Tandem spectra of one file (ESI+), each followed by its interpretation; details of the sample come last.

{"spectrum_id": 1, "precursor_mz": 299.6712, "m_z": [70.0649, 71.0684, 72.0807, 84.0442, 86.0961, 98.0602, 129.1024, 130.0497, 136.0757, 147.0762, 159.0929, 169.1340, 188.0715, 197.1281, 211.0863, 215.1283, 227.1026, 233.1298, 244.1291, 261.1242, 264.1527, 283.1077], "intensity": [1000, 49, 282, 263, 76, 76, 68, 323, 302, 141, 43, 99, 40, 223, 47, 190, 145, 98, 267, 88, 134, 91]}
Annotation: Fragments with one fitting formula: 86.0961 C5H12N+, 84.0442 C4H6NO+, 72.0807 C4H10N+, 70.0649 C4H8N+. tR 3.0 min.

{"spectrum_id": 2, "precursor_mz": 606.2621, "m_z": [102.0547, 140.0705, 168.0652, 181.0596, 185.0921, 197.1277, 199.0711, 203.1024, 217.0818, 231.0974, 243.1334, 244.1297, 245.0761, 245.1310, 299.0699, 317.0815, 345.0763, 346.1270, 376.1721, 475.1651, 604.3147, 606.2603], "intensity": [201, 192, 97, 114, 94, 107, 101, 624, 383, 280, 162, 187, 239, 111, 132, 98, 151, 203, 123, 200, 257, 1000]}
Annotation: Ion C24H40N5O13+, likely [M+H]+ of C24H39N5O13; structure open. A better scan would help confirm this. tR 1.8 min.
Annotated peaks: 102.0547 C4H8NO2+ | 140.0705 C7H10NO2+ | 168.0652 C8H10NO3+ | 185.0921 C8H13N2O3+ | 197.1277 C10H17N2O2+ | 199.0711 C8H11N2O4+ | 203.1024 C8H15N2O4+ | 217.0818 C8H13N2O5+ | 231.0974 C9H15N2O5+ | 243.1334 C11H19N2O4+ | 244.1297 C10H18N3O4+ | 245.0761 C9H13N2O6+ | 245.1310 C19H17+ | 299.0699 C20H11O3+ | 345.0763 C9H17N2O12+ | 346.1270 C13H20N3O8+ | 376.1721 C15H26N3O8+ | 475.1651 C18H27N4O11+ | 606.2603 C24H40N5O13+ (precursor)

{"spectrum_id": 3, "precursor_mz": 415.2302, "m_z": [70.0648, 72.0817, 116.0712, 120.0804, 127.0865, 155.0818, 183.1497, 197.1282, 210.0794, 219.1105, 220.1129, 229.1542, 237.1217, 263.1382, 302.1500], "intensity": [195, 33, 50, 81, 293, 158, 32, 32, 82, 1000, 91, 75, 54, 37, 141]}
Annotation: Tentative composition C20H32N4NaO4+. tR 1.5 min.
Annotated peaks: 70.0648 C4H8N+ | 116.0712 C5H10NO2+ | 127.0865 C6H11N2O+ | 155.0818 C7H11N2O2+ | 237.1217 C10H18N2NaO3+

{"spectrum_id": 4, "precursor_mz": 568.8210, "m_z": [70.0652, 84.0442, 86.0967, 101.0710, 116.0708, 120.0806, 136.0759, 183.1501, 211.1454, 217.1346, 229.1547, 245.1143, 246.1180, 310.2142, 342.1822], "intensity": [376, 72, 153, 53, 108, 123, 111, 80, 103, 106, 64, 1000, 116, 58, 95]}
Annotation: Fragments with one fitting formula: 116.0708 C5H10NO2+, 101.0710 C4H9N2O+, 86.0967 C5H12N+, 84.0442 C4H6NO+, 70.0652 C4H8N+. tR 6.9 min.

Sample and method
Species: Burkholderia
Acquired on: impact
Medium: LB
Strain: Burkholderia ambifaria H14274
Treatment: untreated control
Extract: solid-phase extraction
Study: Burkholderia trimethoprim LB
